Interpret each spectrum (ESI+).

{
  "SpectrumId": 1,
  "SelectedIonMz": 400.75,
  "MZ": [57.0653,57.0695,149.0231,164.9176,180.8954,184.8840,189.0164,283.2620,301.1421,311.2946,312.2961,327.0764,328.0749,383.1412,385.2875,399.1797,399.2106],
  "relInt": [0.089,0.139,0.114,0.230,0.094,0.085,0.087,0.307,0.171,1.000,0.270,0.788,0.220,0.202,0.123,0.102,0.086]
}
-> Fragments with one fitting formula: 149.0231 C8H5O3+, 57.0695 C4H9+. It comes off at 20.9 min.

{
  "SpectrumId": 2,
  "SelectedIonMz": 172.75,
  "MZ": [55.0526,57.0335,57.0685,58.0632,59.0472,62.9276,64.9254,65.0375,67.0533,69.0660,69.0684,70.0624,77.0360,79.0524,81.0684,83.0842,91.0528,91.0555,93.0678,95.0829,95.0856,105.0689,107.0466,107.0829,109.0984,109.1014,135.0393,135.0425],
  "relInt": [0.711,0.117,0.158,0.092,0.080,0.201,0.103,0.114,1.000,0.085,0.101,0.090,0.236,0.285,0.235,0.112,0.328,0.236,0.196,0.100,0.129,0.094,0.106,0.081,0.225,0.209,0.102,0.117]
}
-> No confident match or formula. It comes off at 20.9 min.

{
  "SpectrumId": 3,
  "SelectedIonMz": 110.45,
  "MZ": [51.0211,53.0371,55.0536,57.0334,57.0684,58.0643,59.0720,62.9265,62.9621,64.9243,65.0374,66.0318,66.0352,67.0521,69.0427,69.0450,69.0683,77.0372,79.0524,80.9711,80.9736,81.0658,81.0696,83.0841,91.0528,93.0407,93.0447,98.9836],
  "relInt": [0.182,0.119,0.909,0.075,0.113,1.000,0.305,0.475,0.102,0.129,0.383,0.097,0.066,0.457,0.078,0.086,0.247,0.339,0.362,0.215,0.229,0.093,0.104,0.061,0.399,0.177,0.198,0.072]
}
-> Unassigned. It comes off at 20.9 min.

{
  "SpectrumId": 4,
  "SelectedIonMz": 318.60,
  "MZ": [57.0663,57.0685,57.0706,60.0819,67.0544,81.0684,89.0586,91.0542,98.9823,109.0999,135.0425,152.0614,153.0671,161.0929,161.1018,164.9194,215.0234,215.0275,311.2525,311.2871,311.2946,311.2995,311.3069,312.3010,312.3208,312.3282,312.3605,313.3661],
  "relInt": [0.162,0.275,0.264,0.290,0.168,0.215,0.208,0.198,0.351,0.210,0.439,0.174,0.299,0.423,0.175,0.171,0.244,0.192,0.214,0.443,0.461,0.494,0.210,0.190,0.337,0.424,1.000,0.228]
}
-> Fragments with one fitting formula: 91.0542 C7H7+, 67.0544 C5H7+. It comes off at 20.9 min.

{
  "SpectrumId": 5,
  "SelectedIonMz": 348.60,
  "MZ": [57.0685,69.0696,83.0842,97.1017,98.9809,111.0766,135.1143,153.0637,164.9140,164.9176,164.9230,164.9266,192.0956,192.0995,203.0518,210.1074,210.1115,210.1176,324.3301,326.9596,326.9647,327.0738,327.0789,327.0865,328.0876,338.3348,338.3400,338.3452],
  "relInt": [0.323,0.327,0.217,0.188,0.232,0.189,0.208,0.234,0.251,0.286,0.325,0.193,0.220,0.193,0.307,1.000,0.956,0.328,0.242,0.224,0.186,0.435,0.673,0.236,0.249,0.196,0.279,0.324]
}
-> Fragments with one fitting formula: 97.1017 C7H13+, 69.0696 C5H9+. It comes off at 20.9 min.

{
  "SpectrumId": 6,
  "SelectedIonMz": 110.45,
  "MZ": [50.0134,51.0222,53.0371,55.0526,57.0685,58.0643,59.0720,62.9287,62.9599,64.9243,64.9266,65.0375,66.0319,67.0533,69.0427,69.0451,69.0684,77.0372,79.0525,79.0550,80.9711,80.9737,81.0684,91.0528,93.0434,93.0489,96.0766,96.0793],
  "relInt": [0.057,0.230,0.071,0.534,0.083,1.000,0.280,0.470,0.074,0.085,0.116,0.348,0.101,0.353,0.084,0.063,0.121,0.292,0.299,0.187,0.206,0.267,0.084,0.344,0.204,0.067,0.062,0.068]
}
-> Not annotated. It comes off at 20.9 min.

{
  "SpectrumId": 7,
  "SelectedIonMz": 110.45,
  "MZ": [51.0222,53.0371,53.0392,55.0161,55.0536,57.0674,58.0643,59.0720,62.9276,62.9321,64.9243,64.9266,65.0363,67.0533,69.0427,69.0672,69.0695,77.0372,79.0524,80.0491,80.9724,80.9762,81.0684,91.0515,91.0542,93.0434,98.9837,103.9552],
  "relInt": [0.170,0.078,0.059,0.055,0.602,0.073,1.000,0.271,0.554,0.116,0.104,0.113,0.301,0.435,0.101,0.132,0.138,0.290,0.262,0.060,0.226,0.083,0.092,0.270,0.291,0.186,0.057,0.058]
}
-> No annotation. It comes off at 20.9 min.

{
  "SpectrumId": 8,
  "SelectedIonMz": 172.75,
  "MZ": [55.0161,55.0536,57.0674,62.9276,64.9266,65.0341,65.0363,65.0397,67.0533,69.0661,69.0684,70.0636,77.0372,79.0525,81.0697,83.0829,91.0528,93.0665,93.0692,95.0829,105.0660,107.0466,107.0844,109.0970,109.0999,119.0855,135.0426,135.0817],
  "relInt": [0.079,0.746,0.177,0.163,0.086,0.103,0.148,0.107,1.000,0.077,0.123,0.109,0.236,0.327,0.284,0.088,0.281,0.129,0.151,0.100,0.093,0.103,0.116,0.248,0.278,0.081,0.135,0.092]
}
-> No confident match or formula. It comes off at 20.9 min.

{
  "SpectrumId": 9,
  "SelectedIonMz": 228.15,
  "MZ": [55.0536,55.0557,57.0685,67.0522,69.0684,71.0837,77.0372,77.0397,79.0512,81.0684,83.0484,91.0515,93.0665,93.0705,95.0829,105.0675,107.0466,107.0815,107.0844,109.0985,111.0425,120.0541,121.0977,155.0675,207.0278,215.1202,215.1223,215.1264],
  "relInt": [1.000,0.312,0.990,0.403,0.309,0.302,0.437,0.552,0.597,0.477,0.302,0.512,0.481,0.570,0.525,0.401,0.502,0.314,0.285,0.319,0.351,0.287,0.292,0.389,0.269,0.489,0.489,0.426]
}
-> Fragments with one fitting formula: 121.0977 C4H13N2O2+, 107.0815 C3H11N2O2+. It comes off at 20.9 min.

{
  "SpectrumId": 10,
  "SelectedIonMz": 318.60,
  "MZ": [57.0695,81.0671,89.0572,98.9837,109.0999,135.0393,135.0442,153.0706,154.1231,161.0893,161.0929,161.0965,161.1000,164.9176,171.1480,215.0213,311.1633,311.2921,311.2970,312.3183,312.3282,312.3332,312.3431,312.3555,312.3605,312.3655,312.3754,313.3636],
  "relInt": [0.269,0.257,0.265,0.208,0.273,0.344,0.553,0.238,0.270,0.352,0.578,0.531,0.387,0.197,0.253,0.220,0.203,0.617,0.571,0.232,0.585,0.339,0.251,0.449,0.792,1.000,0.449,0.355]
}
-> Fragments with one fitting formula: 57.0695 C4H9+. It comes off at 20.9 min.

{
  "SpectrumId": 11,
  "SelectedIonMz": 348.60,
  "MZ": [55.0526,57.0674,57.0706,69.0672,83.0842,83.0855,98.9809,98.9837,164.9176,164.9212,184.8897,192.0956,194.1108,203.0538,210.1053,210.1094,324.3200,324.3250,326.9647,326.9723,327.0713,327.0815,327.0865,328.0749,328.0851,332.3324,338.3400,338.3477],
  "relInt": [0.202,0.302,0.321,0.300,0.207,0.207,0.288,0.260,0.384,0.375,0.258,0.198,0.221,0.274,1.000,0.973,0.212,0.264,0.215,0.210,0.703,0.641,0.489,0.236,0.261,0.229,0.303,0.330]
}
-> Fragments with one fitting formula: 83.0855 C6H11+. It comes off at 20.9 min.

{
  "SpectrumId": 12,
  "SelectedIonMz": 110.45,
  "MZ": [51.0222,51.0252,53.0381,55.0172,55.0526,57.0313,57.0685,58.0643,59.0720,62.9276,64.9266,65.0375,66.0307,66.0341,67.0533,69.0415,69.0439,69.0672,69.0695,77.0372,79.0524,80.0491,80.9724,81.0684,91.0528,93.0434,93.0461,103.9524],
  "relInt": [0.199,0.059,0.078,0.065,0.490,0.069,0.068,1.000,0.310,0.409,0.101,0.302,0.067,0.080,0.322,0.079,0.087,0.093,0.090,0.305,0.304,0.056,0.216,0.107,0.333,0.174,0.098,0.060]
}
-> Unknown. It comes off at 20.9 min.

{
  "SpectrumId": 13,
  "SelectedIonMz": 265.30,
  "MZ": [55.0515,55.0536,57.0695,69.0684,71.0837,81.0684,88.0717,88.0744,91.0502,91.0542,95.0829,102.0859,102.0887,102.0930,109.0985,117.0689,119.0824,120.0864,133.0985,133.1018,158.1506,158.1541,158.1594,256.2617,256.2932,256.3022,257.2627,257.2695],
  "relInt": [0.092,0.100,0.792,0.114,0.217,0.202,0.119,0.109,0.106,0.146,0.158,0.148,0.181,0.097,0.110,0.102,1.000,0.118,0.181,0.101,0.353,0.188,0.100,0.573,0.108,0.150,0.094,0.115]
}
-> Fragments with one fitting formula: 57.0695 C4H9+. It comes off at 20.9 min.

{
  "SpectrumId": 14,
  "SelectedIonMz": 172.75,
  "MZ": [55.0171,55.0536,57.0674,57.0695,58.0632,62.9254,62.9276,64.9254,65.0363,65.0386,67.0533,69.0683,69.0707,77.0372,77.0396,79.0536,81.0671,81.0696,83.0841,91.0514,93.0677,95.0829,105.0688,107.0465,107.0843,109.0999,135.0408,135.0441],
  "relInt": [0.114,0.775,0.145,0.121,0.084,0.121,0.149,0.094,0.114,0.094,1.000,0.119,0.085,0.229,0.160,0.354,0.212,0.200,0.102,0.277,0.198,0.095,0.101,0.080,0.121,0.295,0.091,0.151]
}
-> No annotation. It comes off at 20.9 min.

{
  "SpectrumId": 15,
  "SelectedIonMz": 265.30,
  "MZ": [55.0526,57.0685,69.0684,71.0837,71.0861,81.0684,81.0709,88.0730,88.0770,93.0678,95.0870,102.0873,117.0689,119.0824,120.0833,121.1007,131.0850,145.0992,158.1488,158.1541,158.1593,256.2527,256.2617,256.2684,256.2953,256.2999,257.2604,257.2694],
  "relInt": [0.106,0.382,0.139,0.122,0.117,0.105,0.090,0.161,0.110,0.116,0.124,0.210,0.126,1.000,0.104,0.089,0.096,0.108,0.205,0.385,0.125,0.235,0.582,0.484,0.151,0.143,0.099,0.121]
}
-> No annotation. It comes off at 20.9 min.

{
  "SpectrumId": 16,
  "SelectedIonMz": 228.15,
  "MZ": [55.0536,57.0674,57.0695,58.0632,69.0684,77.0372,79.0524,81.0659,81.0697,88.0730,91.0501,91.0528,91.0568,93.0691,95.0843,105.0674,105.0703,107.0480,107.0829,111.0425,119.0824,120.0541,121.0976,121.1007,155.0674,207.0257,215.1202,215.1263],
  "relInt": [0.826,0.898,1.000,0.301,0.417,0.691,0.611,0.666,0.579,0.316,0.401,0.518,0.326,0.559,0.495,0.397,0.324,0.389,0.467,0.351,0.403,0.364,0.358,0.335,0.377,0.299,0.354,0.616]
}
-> Fragments with one fitting formula: 121.0976 C4H13N2O2+, 81.0697 C6H9+, 57.0695 C4H9+. It comes off at 20.9 min.

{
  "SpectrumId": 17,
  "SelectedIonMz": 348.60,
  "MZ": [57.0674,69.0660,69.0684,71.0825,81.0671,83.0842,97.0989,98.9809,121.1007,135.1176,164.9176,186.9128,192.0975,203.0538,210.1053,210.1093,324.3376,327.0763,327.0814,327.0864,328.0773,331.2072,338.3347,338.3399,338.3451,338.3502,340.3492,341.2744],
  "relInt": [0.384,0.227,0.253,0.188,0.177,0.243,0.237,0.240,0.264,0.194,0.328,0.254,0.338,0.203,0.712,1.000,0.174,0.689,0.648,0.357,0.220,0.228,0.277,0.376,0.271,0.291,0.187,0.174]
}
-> Unassigned. It comes off at 20.9 min.

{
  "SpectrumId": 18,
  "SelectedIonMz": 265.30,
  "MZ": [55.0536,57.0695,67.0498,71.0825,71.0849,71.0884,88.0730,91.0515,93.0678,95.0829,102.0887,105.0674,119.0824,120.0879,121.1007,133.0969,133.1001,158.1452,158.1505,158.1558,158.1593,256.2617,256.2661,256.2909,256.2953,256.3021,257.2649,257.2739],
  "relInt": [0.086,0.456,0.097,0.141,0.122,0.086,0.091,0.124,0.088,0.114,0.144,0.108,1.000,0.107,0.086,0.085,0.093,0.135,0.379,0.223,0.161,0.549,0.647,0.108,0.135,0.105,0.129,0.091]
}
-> Fragments with one fitting formula: 57.0695 C4H9+. It comes off at 20.9 min.

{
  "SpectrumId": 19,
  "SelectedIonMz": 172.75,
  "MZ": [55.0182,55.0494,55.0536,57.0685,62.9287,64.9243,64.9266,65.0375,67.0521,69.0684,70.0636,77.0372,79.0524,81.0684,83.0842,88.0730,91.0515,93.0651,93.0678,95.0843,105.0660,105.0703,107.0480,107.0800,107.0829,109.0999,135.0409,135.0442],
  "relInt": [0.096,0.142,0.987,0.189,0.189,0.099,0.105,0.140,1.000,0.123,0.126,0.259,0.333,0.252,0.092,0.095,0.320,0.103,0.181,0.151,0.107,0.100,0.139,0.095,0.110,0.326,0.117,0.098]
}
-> Unassigned. It comes off at 20.9 min.

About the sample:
Source given for the study: Water
Sample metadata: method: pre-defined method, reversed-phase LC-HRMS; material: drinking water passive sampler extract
